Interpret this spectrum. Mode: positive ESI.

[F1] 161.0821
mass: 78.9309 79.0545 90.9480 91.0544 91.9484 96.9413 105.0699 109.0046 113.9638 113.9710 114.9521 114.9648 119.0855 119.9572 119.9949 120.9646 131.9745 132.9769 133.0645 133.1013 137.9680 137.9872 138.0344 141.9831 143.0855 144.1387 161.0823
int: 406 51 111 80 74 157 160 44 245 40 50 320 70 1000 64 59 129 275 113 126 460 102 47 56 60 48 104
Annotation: The ion is C8H9N4+. This scan alone may not settle the call. Much of the strong signal is not assigned to this ion. Retention time: 29 s.

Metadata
Source given for the study: environmental samples
Mass spectrometer: Q Exactive
Preparation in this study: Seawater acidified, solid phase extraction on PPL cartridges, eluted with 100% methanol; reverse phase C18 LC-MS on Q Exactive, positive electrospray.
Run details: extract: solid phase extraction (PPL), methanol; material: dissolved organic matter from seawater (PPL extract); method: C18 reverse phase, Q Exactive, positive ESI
Dataset: Lab ETNP 2017 and 2018
